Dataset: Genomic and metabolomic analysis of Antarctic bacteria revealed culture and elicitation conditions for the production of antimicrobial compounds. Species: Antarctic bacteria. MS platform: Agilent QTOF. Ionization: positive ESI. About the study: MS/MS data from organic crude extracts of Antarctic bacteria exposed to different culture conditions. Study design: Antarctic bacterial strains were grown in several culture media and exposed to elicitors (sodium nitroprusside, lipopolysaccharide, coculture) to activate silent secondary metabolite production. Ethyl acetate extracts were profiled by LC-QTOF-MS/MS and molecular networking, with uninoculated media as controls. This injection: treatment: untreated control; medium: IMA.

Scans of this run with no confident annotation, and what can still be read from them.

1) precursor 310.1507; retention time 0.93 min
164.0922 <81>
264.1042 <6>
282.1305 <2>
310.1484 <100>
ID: Tentative composition C13H20N5O4+. A better scan would help confirm this. Estimated probability 0.78.

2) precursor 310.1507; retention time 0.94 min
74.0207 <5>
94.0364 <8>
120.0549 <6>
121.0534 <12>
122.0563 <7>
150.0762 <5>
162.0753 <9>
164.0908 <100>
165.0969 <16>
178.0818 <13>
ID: Tentative composition C13H20N5O4+. A better scan would help confirm this. Estimated probability 0.77.

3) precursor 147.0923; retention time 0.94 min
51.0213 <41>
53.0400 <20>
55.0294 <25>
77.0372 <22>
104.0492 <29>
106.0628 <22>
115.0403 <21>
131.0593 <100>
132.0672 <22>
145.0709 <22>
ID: Tentatively Dimethylbenzimidazole, Cc1cc2nc[nH]c2cc1C (C9H10N2, [M+H]+). Likely class: Benzimidazoles. Estimated probability 0.58.
Candidates for C9H10N2 [M+H]+, with the chance of each: Dimethylbenzimidazole, Cc1cc2nc[nH]c2cc1C (0.58) | other (0.42)

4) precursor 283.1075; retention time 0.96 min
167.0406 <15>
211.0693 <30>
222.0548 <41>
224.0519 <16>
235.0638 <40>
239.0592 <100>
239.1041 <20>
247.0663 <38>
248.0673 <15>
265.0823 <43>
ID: Tentative composition C16H15N2O3+. A better scan would help confirm this. Estimated probability 0.70.
Candidates for C16H14N2O3 [M+H]+, with the chance of each: (1-methyl-5-nitro-3-phenylindol-2-yl)methanol, Cn1c(CO)c(-c2ccccc2)c2cc([N+](=O)[O-])ccc21 (0.26) | other (0.74)

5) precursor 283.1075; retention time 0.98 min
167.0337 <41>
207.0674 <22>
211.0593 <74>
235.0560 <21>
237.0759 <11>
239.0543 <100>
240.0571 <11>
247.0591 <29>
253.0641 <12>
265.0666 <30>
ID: Composition C16H15N2O3+; not identified further. A better scan would help confirm this. Much of the strong signal is not assigned to this ion.

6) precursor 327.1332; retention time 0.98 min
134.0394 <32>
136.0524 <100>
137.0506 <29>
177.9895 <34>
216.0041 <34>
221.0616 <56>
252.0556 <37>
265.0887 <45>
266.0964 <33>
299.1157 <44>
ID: Tentative composition C18H19N2O4+. This ion alone may not settle the call.

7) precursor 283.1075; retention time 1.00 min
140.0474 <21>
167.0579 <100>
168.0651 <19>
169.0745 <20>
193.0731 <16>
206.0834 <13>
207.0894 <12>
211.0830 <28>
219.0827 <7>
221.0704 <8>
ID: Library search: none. Tentative formulas, best first: C13H16FN2O4+ 0.12.

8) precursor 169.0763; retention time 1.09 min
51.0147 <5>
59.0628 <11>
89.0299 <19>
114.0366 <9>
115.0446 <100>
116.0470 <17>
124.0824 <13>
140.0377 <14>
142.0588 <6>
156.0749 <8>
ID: Composition C11H9N2+; not identified further. A better scan would help confirm this.

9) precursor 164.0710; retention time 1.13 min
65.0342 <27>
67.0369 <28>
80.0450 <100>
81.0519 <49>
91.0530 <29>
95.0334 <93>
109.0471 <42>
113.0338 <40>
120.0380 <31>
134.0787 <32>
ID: Composition C9H10NO2+; not identified further. A better scan would help confirm this. Much of the strong signal is not assigned to this ion.

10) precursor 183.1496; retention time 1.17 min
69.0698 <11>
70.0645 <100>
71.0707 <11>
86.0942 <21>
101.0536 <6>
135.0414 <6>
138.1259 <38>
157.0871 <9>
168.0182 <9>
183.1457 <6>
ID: Ion C10H19N2O+, likely [M+H]+ of C10H18N2O; structure open. Likely class: Carboxylic acids and derivatives. Estimated probability 0.84.

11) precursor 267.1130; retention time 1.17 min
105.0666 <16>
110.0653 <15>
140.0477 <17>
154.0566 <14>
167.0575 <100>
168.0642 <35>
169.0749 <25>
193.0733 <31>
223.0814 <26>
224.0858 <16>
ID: Composition C16H15N2O2+; not identified further. A better scan would help confirm this. Much of the strong signal is not assigned to this ion.

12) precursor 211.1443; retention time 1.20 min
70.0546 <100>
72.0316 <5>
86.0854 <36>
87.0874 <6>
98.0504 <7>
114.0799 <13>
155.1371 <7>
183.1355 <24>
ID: Tentative composition C11H19N2O2+. A better scan would help confirm this.

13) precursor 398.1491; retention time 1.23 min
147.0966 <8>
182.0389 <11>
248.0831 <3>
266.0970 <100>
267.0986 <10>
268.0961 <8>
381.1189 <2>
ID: Tentatively 2-Methylthioribosyl-trans-zeatin, CSc1nc(NCC=C(C)CO)c2ncn(C3OC(CO)C(O)C3O)c2n1 (C16H23N5O5S, [M+H]+). A better scan would help confirm this. Estimated probability 0.65.
Candidates for C16H23N5O5S [M+H]+, with the chance of each: 2-Methylthioribosyl-trans-zeatin, CSc1nc(NCC=C(C)CO)c2ncn(C3OC(CO)C(O)C3O)c2n1 (0.65) | other (0.35)

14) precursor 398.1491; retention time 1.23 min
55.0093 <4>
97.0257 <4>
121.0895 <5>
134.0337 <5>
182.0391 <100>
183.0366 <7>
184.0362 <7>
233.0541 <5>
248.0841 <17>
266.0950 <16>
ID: Tentatively 2-Methylthioribosyl-trans-zeatin, CSc1nc(NCC=C(C)CO)c2ncn(C3OC(CO)C(O)C3O)c2n1 (C16H23N5O5S, [M+H]+). A better scan would help confirm this. Estimated probability 0.65.
Candidates for C16H23N5O5S [M+H]+, with the chance of each: 2-Methylthioribosyl-trans-zeatin, CSc1nc(NCC=C(C)CO)c2ncn(C3OC(CO)C(O)C3O)c2n1 (0.65) | other (0.35)

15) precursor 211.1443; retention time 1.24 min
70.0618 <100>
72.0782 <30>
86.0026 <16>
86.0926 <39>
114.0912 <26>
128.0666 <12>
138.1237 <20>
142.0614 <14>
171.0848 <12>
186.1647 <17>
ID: Composition C11H19N2O2+; not identified further. Much of the strong signal is not assigned to this ion.

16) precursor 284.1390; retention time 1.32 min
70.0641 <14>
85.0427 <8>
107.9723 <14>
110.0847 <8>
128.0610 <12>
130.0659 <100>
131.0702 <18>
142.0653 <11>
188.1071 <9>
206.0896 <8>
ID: [M+H]+ of C16H17N3O2; probably cyclo(L-Trp-L-Pro), O=C1NC(Cc2c[nH]c3ccccc23)C(=O)N2CCCC12 or a near isomer. Estimated probability 0.77.
Candidates for C16H17N3O2 [M+H]+, with the chance of each: cyclo(L-Trp-L-Pro), O=C1NC(Cc2c[nH]c3ccccc23)C(=O)N2CCCC12 (0.77) | CC=C1C(=O)NC(Cc2c[nH]c3ccccc23)C(=O)N1C (0.07) | other (0.16)

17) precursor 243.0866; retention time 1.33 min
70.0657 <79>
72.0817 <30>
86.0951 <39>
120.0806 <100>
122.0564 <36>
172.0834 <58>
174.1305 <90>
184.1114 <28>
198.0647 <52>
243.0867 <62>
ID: Composition C12H11N4O2+; not identified further. A better scan would help confirm this. Much of the strong signal is not assigned to this ion.

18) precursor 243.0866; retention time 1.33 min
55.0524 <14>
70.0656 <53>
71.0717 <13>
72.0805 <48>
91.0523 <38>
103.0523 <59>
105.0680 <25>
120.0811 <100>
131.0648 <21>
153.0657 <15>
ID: Tentative composition C12H11N4O2+. A better scan would help confirm this.

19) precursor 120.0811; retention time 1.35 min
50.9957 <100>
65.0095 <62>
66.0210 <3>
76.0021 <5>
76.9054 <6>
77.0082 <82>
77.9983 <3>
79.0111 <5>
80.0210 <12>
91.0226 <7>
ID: Tentative composition C8H10N+. A better scan would help confirm this. Much of the strong signal is not assigned to this ion.

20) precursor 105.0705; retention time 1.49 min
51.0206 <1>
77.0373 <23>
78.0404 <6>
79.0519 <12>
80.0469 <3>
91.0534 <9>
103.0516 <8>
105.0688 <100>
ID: Composition C8H9+; not identified further. A better scan would help confirm this. Estimated probability 0.95.

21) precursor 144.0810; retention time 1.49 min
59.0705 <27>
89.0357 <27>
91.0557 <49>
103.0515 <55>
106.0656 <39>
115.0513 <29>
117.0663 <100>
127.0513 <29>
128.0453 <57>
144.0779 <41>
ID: Tentative composition C10H10N+. Much of the strong signal is not assigned to this ion.

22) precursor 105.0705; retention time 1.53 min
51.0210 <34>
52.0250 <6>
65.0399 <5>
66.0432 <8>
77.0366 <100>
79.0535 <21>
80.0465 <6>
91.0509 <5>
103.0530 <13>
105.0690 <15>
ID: Composition C8H9+; not identified further. A better scan would help confirm this. Much of the strong signal is not assigned to this ion.

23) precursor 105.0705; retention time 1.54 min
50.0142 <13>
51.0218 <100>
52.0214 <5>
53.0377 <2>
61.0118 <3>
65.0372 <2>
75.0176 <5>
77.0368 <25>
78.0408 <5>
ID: Composition C8H9+; not identified further. A better scan would help confirm this. Estimated probability 0.98.

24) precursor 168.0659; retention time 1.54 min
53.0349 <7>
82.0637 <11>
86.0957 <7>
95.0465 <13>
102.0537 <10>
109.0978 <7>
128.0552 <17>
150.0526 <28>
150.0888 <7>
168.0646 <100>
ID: Composition C8H10NO3+; not identified further. A better scan would help confirm this.

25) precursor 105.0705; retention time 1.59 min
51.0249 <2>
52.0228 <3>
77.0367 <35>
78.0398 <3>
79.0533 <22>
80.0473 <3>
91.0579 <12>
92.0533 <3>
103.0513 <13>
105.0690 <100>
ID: Composition C8H9+; not identified further. A better scan would help confirm this. Estimated probability 0.98.

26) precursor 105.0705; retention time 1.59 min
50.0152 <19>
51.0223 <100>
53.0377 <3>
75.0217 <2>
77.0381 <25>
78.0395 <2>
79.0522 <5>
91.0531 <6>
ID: Composition C8H9+; not identified further. A better scan would help confirm this. Estimated probability 0.95.

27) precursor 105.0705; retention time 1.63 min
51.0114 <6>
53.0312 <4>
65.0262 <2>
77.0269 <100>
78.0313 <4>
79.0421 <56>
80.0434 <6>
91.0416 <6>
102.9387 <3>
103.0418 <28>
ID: Tentative composition C8H9+. A better scan would help confirm this.

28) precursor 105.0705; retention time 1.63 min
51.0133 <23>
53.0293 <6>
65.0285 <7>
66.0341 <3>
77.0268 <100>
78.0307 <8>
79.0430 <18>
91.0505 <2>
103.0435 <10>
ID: Tentative composition C8H9+. A better scan would help confirm this. Much of the strong signal is not assigned to this ion.

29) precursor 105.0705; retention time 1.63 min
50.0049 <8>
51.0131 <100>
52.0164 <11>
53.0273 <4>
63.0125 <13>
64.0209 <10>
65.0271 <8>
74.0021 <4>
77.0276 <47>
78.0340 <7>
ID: Tentative composition C8H9+. Much of the strong signal is not assigned to this ion.

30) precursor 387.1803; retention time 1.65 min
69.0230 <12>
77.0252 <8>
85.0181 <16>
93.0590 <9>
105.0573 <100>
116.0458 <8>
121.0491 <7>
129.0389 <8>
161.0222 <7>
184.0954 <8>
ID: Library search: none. Tentative formulas, best first: C20H24FN4O3+ 0.09.
